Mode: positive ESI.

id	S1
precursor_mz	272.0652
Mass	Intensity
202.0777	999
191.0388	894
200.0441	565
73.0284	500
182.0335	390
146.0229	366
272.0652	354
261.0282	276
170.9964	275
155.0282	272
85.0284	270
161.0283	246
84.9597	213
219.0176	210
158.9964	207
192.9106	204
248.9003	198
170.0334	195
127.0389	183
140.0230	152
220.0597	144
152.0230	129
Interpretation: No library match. Formula: undetermined. Precursor loses C5H8O4 to 140.0230. Small ions: 127.0389 C6H7O3+, 85.0284 C4H5O2+, 73.0284 C3H5O2+. Eluted at 1.0 min.

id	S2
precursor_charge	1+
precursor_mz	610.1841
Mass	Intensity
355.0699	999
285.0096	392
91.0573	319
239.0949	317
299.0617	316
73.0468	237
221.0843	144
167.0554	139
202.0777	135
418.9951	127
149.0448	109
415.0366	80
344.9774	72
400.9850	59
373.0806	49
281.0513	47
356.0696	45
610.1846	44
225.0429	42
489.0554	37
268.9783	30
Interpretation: Reads as siloxane background ion. Eluted at 2.1 min.

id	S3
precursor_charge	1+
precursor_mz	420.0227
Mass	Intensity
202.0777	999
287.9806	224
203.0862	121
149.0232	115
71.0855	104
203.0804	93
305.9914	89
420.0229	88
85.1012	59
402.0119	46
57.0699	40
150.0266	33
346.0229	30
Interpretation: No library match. Formula: undetermined. Precursor loses C5H8O4 to 287.9806. Small ions: 85.1012 C6H13+, 71.0855 C5H11+. Eluted at 1.0 min.

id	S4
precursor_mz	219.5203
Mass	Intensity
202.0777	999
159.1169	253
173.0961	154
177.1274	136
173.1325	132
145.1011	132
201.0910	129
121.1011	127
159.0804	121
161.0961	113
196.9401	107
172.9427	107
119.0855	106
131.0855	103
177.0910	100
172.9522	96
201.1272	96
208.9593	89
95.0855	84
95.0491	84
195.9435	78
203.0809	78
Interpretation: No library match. Formula: undetermined. Eluted at 1.1 min.

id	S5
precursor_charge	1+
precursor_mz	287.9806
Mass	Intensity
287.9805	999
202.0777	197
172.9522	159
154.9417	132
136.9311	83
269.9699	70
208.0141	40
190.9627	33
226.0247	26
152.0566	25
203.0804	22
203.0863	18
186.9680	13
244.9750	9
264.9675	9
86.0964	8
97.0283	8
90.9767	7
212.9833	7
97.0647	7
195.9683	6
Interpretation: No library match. Formula: undetermined. Precursor loses H2O to 269.9699, HPO3 to 208.0141. Eluted at 1.0 min.

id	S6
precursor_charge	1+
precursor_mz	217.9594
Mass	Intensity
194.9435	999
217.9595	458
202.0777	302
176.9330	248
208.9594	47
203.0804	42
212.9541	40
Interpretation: Likely salt cluster ion: C4H7NO3NaK2+. Eluted at 1.2 min.

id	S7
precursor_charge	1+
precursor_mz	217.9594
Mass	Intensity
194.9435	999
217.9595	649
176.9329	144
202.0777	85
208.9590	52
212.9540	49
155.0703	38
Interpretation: Likely salt cluster ion: C4H7NO3NaK2+. Eluted at 2.6 min.

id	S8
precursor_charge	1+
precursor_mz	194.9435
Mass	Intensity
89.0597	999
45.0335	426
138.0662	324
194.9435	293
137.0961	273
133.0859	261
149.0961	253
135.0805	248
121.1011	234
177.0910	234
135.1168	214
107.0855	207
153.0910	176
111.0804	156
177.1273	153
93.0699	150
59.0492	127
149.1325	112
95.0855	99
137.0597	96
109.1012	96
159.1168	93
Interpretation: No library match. Formula: undetermined. Eluted at 1.5 min.

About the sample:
Sample metadata: run type: pooled QC; method: laboratory 19
Title: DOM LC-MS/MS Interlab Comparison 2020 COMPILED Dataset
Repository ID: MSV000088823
